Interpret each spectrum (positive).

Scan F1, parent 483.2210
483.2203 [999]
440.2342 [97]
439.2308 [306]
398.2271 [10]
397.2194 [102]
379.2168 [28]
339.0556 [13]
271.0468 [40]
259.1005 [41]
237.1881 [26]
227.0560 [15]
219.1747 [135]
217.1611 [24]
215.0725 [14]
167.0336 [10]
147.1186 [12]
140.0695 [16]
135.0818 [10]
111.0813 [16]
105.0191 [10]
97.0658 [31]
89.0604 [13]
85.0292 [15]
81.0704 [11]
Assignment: Tentative composition C22H36NaO10+. RT 183 s.
Peak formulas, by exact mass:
483.2203: C22H36NaO10+ (precursor)
439.2308: C21H36NaO8+
397.2194: C19H34NaO7+
227.0560: C10H11O6+
219.1747: C15H23O+
111.0813: C7H11O+
97.0658: C6H9O+
89.0604: C4H9O2+
85.0292: C4H5O2+

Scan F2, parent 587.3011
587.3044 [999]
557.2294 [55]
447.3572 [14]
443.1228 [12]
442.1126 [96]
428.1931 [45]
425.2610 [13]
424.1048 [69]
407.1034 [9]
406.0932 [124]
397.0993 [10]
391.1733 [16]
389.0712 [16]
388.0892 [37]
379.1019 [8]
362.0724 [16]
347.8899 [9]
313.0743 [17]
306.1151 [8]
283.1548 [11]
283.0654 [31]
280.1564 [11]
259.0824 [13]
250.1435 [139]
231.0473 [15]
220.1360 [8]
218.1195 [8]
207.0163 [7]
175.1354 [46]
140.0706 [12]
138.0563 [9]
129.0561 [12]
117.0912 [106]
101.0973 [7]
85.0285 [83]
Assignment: Tentative composition C27H48NaO12+. Another ion of the same compound would help confirm this. RT 184 s.

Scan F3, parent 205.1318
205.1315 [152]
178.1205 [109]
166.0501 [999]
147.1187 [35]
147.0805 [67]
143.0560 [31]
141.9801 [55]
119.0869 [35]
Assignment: Tentative composition C10H18N2NaO+. This scan alone may not settle the call. Some main peaks are unassigned, so the spectrum may be mixed. RT 184 s.

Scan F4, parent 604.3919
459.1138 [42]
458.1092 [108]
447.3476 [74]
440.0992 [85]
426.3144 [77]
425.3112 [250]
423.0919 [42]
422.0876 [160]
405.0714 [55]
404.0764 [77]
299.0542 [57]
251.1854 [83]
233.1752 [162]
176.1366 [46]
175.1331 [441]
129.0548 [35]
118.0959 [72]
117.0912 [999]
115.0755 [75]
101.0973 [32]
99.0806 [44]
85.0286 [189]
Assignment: Ion C27H58NO13+, likely [M+NH4]+ of C27H54O13; structure open. RT 184 s.
Possible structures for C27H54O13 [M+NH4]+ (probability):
CC(O)COC(C)COC(C)COC(C)COC(C)COC(C)COC(C)COC1OC(CO)C(O)C(O)C1O (in silico), p=14%
CC(CO)OCC(C)OCC(C)OCC(C)OCC(C)OCC(C)OCC(C)OC1OC(CO)C(O)C(O)C1O (in silico), p=4%
something else, p=82%
Peak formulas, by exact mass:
425.3112: C21H45O8+
251.1854: C12H27O5+
233.1752: C12H25O4+
175.1331: C9H19O3+
117.0912: C6H13O2+
115.0755: C6H11O2+
99.0806: C6H11O+
85.0286: C4H5O2+

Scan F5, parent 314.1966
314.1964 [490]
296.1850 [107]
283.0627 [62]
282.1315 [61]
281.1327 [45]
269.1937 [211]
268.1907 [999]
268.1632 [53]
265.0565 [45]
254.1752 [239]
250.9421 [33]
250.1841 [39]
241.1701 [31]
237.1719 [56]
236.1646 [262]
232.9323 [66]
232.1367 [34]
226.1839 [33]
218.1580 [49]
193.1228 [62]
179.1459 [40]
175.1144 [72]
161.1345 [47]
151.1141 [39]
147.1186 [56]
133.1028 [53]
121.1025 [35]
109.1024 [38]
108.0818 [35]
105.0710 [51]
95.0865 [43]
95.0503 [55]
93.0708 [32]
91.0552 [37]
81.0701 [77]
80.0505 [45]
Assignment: Tentative composition C16H28NO5+. RT 184 s.
Peak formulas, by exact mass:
314.1964: C16H28NO5+ (precursor)
296.1850: C16H26NO4+
268.1907: C15H26NO3+
254.1752: C14H24NO3+
236.1646: C14H22NO2+
193.1228: C12H17O2+
95.0865: C7H11+
81.0701: C6H9+
80.0505: C5H6N+

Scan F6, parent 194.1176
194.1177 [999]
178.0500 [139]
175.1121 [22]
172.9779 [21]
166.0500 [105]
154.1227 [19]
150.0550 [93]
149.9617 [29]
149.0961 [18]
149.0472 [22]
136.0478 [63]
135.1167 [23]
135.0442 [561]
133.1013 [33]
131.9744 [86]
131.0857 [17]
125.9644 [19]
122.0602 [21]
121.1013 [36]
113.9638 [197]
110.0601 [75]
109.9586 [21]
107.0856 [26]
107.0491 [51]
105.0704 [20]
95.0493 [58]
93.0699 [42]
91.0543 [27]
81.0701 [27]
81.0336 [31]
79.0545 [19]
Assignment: Ion C11H16NO2+, likely [M+H]+ of C11H15NO2; structure open. RT 184 s.
Peak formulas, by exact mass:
194.1177: C11H16NO2+ (precursor)
150.0550: C8H8NO2+
135.1167: C10H15+
135.0442: C8H7O2+
133.1013: C10H13+
121.1013: C9H13+
110.0601: C6H8NO+
107.0856: C8H11+
107.0491: C7H7O+
95.0493: C6H7O+
93.0699: C7H9+
91.0543: C7H7+
81.0701: C6H9+
81.0336: C5H5O+

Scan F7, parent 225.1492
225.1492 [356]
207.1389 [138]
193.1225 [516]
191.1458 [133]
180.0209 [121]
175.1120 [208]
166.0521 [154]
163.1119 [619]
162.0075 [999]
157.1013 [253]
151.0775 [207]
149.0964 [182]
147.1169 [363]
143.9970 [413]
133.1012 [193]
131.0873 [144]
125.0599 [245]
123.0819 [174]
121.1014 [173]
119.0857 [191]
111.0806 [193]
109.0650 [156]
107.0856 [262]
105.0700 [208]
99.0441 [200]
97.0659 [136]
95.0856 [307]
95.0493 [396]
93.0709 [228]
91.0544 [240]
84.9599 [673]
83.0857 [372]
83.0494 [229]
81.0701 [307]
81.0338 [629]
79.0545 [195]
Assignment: Ion C13H21O3+, likely [M+H]+ of C13H20O3; structure open. RT 185 s.
Peak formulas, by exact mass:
225.1492: C13H21O3+ (precursor)
207.1389: C13H19O2+
193.1225: C12H17O2+
175.1120: C12H15O+
163.1119: C11H15O+
157.1013: C12H13+
149.0964: C10H13O+
147.1169: C11H15+
133.1012: C10H13+
125.0599: C7H9O2+
121.1014: C9H13+
119.0857: C9H11+
111.0806: C7H11O+
109.0650: C7H9O+
107.0856: C8H11+
105.0700: C8H9+
99.0441: C5H7O2+
95.0856: C7H11+
95.0493: C6H7O+
93.0709: C7H9+
91.0544: C7H7+
83.0857: C6H11+
83.0494: C5H7O+
81.0701: C6H9+
81.0338: C5H5O+
79.0545: C6H7+

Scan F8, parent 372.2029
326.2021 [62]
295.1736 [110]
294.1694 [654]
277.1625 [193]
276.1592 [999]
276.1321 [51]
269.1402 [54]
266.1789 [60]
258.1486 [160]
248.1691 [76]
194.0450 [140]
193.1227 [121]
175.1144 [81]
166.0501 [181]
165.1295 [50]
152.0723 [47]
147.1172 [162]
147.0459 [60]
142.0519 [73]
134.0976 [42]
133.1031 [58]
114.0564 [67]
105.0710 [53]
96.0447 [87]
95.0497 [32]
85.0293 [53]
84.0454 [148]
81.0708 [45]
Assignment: Tentative composition C18H30NO7+. RT 185 s.
Peak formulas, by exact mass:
294.1694: C16H24NO4+
276.1592: C16H22NO3+
258.1486: C16H20NO2+
194.0450: C9H8NO4+
193.1227: C12H17O2+
166.0501: C8H8NO3+
147.1172: C11H15+
96.0447: C5H6NO+
85.0293: C4H5O2+
84.0454: C4H6NO+
81.0708: C6H9+

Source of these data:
Organism: Zea mays
MS platform: Q-Exactive
Study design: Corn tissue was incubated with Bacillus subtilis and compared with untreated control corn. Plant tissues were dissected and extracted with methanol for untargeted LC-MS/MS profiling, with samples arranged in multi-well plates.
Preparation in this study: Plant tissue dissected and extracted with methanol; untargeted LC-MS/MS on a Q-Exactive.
Treatment: untreated control
Material: corn plant tissue
Extract: methanol
Data set: Corn-Bacillus Interaction V
